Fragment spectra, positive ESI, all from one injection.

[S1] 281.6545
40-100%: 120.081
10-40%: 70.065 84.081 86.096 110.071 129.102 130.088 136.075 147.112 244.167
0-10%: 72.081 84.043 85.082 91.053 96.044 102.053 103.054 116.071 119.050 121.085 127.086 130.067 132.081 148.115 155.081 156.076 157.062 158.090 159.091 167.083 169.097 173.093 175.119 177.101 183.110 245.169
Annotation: Low-mass fragments fit 72.081 C4H10N+, 70.065 C4H8N+. Formula: undetermined. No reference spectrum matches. It comes off at 203 s.

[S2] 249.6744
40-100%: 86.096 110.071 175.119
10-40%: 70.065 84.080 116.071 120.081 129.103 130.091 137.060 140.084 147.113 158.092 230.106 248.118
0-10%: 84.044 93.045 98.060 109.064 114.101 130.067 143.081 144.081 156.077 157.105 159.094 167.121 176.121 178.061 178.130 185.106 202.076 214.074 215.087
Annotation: Formula: undetermined. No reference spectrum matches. It comes off at 208 s.

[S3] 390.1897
40-100%: 84.044 [C4H6NO+] 86.097 [C5H12N+] 102.056 [C4H8NO2+] 132.102 [C6H14NO2+] 159.077 [C6H11N2O3+] 167.082 [C8H11N2O2+] 195.076 [C9H11N2O3+ (C7H17NO5 lost)] 197.128 [C10H17N2O2+ (C6H11NO6 lost)] 213.088 [C9H13N2O4+ (C7H15NO4 lost)] 231.099 243.134 [C11H19N2O4+ (C5H9NO4 lost)]
10-40%: 70.065 [C4H8N+] 84.081 [C5H10N+] 110.072 [C5H8N3+] 116.070 [C5H10NO2+] 120.081 [C8H10N+] 129.067 [C5H9N2O2+] 129.102 [C6H13N2O+] 130.087 [C6H12NO2+] 131.084 [C10H11+] 136.074 [C8H10NO+] 141.067 [C6H9N2O2+] 143.118 [C7H15N2O+] 147.114 [C6H15N2O2+] 157.132 168.066 [C8H10NO3+] 173.129 [C8H17N2O2+] 175.120 186.077 [C8H12NO4+] 187.072 [C7H11N2O4+] 201.123 [C9H17N2O3+ (C7H11NO5 lost)] 203.140 [C9H19N2O3+ (C7H9NO5 lost)] 212.105 241.081 [C10H13N2O5+ (C6H15NO3 lost)] 244.135 259.096 [C15H15O4+ (CH13N3O4 lost)]
Annotation: [M+H]+ of C16H27N3O8; a weak lead is Glu-Glu-Ile, CCC(C)C(NC(=O)C(CCC(=O)O)NC(=O)C(N)CCC(=O)O)C(=O)O or something close to it. Estimated probability 0.51. It comes off at 208 s.
Structure candidates for C16H27N3O8 [M+H]+, most likely first: Glu-Glu-Leu, CC(C)CC(NC(=O)C(CCC(=O)O)NC(=O)C(N)CCC(=O)O)C(=O)O (0.30); Glu-Glu-Ile, CCC(C)C(NC(=O)C(CCC(=O)O)NC(=O)C(N)CCC(=O)O)C(=O)O (0.08); other (0.62)

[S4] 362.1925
40-100%: 86.096 [C5H12N+] 110.072 [C5H8N3+] 132.102 [C6H14NO2+] 140.070 [C7H10NO2+] 203.103 [C8H15N2O4+ (C7H13NO3 lost)]
10-40%: 70.066 [C4H8N+] 74.060 [C3H8NO+] 84.045 [C4H6NO+] 84.081 [C5H10N+] 101.070 [C4H9N2O+] 102.055 [C4H8NO2+] 120.081 [C8H10N+] 129.103 [C6H13N2O+] 130.088 [C6H12NO2+] 131.080 [C5H11N2O2+] 136.075 [C8H10NO+] 141.067 [C6H9N2O2+] 143.119 [C7H15N2O+] 147.113 [C6H15N2O2+] 150.058 155.079 158.088 159.079 168.065 [C8H10NO3+ (C7H18N2O4 lost)] 175.119 185.092 [C8H13N2O3+ (C7H15NO4 lost)] 187.107 [C8H15N2O3+ (C7H13NO4 lost)] 197.130 [C10H17N2O2+ (C5H11NO5 lost)] 204.110 226.119 [C10H16N3O3+ (C5H12O4 lost)] 231.102 [C14H15O3+ (CH13N3O4 lost)] 243.135 [C11H19N2O4+ (C4H9NO3 lost)]
0-10%: 104.053 132.083 167.081 [C8H11N2O2+ (C7H17NO5 lost)] 244.168 [C11H22N3O3+ (C4H6O4 lost)]
Annotation: [M+H]+ of C15H27N3O7; a weak lead is Thr-Glu-Ile, CCC(C)C(NC(=O)C(CCC(=O)O)NC(=O)C(N)C(C)O)C(=O)O or something close to it. Estimated probability 0.50. It comes off at 208 s.
Structure candidates for C15H27N3O7 [M+H]+, most likely first: Thr-Glu-Leu, CC(C)CC(NC(=O)C(CCC(=O)O)NC(=O)C(N)C(C)O)C(=O)O (0.25); Thr-Glu-Ile, CCC(C)C(NC(=O)C(CCC(=O)O)NC(=O)C(N)C(C)O)C(=O)O (0.09); other (0.66)

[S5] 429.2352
40-100%: 215.140 [C10H19N2O3+]
10-40%: 70.065 [C4H8N+] 72.081 [C4H10N+] 84.043 86.096 [C5H12N+] 102.055 [C4H8NO2+] 110.072 [C5H8N3+] 120.080 [C8H10N+] 129.103 [C6H13N2O+] 130.050 [C5H8NO3+] 136.075 [C8H10NO+] 141.103 [C7H13N2O+] 143.116 147.115 [C6H15N2O2+] 156.078 [C6H10N3O2+] 173.130 [C8H17N2O2+] 185.093 [C8H13N2O3+] 187.108 [C8H15N2O3+] 201.123 [C9H17N2O3+] 216.143 217.118 [C9H17N2O4+] 223.111 [C16H15O+] 229.157
0-10%: 101.071 [C4H9N2O+] 104.052 130.086 [C6H12NO2+] 148.063 155.083 [C7H11N2O2+] 157.135 [C8H17N2O+] 169.097 [C8H13N2O2+] 169.135 [C9H17N2O+] 171.112 [C8H15N2O2+] 175.118 215.104 [C9H15N2O4+] 244.168 245.115 [C10H17N2O5+ (C9H16N2O2 lost)]
Annotation: C19H33N4O7+; most likely C19H32N4O7 as [M+H]+. No structure assigned. This scan alone may not settle the call. Estimated probability 0.89. It comes off at 215 s.
Structure candidates for C19H32N4O7 [M+H]+, most likely first: CC(C)C(N)C(=O)NC(CC(=O)O)C(=O)N1CCCC1C(=O)NC(C(=O)O)C(C)C (in silico) (0.14); CC(C)C(NC(=O)C1CCCN1C(=O)C(NC(=O)C(N)CC(=O)O)C(C)C)C(=O)O (in silico) (0.03); other (0.83)

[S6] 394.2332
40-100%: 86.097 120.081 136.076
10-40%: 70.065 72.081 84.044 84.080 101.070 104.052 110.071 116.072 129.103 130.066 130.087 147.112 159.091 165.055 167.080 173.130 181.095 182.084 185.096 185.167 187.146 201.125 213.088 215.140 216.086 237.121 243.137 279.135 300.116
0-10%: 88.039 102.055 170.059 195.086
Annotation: Low-mass fragments fit 116.072 C5H10NO2+, 102.055 C4H8NO2+, 101.070 C4H9N2O+, 88.039 C3H6NO2+, 86.097 C5H12N+, 84.080 C5H10N+, 72.081 C4H10N+, 70.065 C4H8N+. Tentative formulas, best first: C20H32N3O5+, score 0.16. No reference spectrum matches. It comes off at 228 s.

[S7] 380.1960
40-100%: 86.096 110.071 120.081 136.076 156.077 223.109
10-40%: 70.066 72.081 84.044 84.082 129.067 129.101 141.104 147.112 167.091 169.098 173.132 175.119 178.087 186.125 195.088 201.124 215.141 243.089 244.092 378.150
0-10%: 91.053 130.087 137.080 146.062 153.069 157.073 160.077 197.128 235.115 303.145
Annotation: Tentative formulas, best first: C22H26N3O3+, score 0.51. If right, neutral C22H25N3O3, [M+H]+. If C22H26N3O3+: fragments: 223.109 C11H15N2O3+, 201.124 C9H17N2O3+, 197.128 C10H17N2O2+, 178.087 C10H12NO2+, 173.132 C13H17+, 169.098 C8H13N2O2+, 160.077 C10H10NO+, 156.077 C6H10N3O2+, 153.069 C12H9+, 147.112 C6H15N2O2+, 146.062 C9H8NO+, 141.104 C7H13N2O+, 136.076 C8H10NO+, 130.087 C6H12NO2+, 129.101 C6H13N2O+, 129.067 C5H9N2O2+, 120.081 C8H10N+, 110.071 C5H8N3+, 91.053 C7H7+, 86.096 C5H12N+, 84.082 C5H10N+, 84.044 C4H6NO+, 72.081 C4H10N+, 70.066 C4H8N+. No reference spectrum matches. It comes off at 229 s.

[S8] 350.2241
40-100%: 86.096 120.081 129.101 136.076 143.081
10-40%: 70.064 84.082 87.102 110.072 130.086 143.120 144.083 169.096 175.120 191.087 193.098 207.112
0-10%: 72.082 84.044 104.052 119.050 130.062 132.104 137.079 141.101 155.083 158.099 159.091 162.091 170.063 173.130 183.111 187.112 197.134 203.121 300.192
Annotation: Low-mass fragments fit 86.096 C5H12N+, 84.082 C5H10N+, 72.082 C4H10N+, 70.064 C4H8N+. Formula: undetermined. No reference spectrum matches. It comes off at 230 s.

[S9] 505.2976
40-100%: 86.096 [C5H12N+] 120.081 [C8H10N+] 136.076 [C8H10NO+] 229.156
10-40%: 84.081 [C5H10N+] 104.054 129.103 [C6H13N2O+] 143.120 [C7H15N2O+] 159.092 [C10H11N2+] 169.135 [C9H17N2O+] 183.113 [C9H15N2O2+] 183.151 [C10H19N2O+] 185.166 [C10H21N2O+] 187.107 [C8H15N2O3+] 187.146 [C9H19N2O2+] 197.128 [C10H17N2O2+] 199.182 [C11H23N2O+] 201.123 [C9H17N2O3+] 213.158 [C11H21N2O2+] 214.157 215.140 217.137 219.149 [C13H19N2O+] 229.123 [C15H17O2+] 230.156 [C15H20NO+] 242.151 243.135 245.132 [C19H17+] 249.160 [C14H21N2O2+] 263.142
0-10%: 72.082 [C4H10N+] 132.102 [C6H14NO2+] 166.086 [C9H12NO2+] 233.165 [C14H21N2O+] 247.143 [C14H19N2O2+] 261.147
Annotation: C26H41N4O6+; most likely C26H40N4O6 as [M+H]+. No structure assigned. Estimated probability 0.86. It comes off at 259 s.

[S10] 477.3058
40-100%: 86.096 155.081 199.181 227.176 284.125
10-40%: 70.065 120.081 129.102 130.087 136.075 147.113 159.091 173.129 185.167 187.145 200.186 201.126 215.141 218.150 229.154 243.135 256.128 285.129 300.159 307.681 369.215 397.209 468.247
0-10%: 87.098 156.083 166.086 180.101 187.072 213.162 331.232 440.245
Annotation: Low-mass fragments fit 86.096 C5H12N+, 70.065 C4H8N+. Formula: undetermined. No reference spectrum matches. It comes off at 261 s.

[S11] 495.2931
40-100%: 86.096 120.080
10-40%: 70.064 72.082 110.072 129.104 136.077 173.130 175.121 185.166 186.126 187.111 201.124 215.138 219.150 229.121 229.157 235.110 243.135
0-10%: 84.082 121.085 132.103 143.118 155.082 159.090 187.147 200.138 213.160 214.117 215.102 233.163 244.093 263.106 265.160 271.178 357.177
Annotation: Low-mass fragments fit 86.096 C5H12N+, 84.082 C5H10N+, 72.082 C4H10N+, 70.064 C4H8N+. Formula: undetermined. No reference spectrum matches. It comes off at 265 s.

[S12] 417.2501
40-100%: 159.092 [C10H11N2+] 170.061 [C11H8NO+]
10-40%: 86.096 [C5H12N+] 120.080 [C8H10N+] 130.066 [C9H8N+] 132.081 [C9H10N+] 143.117 [C7H15N2O+] 144.081 [C10H10N+] 160.095 171.115 [C8H15N2O2+] 186.129 [C13H16N+] 187.088 [C11H11N2O+] 213.140 [C14H17N2+] 231.171 [C11H23N2O3+ (C11H10N2O lost)] 241.135 [C15H17N2O+ (C7H16N2O3 lost)] 258.161 [C15H20N3O+ (C7H13NO3 lost)]
0-10%: 72.081 [C4H10N+] 131.070 132.103 [C6H14NO2+] 142.062 [C5H8N3O2+] 145.082 155.080 [C7H11N2O2+] 184.113 [C13H14N+] 187.136 188.073 196.111 [C14H14N+] 211.142 215.140 [C10H19N2O3+] 259.169 [C17H23O2+ (C5H10N4O2 lost)] 286.158 301.152 [C17H21N2O3+ (C5H12N2O lost)] 325.068 343.086 387.080 414.241 415.266
Annotation: [M+H]+ of C22H32N4O4; a weak lead is CC(C)CC(NC(=O)C(NC(=O)C(N)Cc1c[nH]c2ccccc12)C(C)C)C(=O)O or something close to it. Estimated probability 0.52. It comes off at 273 s.
Structure candidates for C22H32N4O4 [M+H]+, most likely first: CC(C)CC(NC(=O)C(NC(=O)C(N)Cc1c[nH]c2ccccc12)C(C)C)C(=O)O (0.24); CCC(C)C(NC(=O)C(NC(=O)C(N)Cc1c[nH]c2ccccc12)C(C)C)C(=O)O (0.07); other (0.69)

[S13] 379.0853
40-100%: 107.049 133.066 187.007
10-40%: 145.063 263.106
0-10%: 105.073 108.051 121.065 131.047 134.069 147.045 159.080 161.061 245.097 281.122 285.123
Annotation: Tentative formulas, best first: C19H15N4O3S+, score 0.13; C18H17ClFN2O4+, score 0.09. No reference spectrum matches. It comes off at 285 s.

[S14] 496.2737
40-100%: 126.022 [C2H8NO3S+] 337.251 [C24H33O+ (C2H9NO5S lost)]
10-40%: 109.102 [C8H13+] 120.080 [C8H10N+] 121.103 [C9H13+] 133.103 145.100 [C11H13+] 147.117 [C11H15+] 151.112 [C10H15O+] 157.102 [C12H13+] 159.119 [C9H19S+] 161.134 [C12H17+] 173.133 [C13H17+] 184.074 185.130 [C14H17+] 189.124 199.148 [C15H19+] 211.149 [C16H19+] 213.166 229.159 [C16H21O+] 241.159 253.197 307.246 319.245 325.255 335.238 338.260 353.250 355.266 462.266 480.275 481.280 494.226
0-10%: 183.117 [C14H15+] 203.150 317.229
Annotation: Ion formula probably C26H42NO6S+. Likely class: Steroids and steroid derivatives. Estimated probability 0.88. It comes off at 292 s.

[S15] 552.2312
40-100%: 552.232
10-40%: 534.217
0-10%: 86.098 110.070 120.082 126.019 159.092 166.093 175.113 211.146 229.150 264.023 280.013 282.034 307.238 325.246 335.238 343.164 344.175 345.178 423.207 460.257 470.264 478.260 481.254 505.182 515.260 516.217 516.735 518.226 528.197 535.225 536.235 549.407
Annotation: Neutral losses: H2O to 534.217. Low-mass fragments fit 86.098 C5H12N+. Tentative formulas, best first: C27H35N3NaO8+, score 0.19; C20H40N3NaO11P+, score 0.19. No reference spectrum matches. It comes off at 295 s.

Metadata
Organism: Rattus norvegicus
Mass spectrometer: impact
Study design: Untargeted LC-MS/MS metabolomics of rat cecal contents arranged in a 96-deep-well plate, with blank wells interleaved between samples.
Run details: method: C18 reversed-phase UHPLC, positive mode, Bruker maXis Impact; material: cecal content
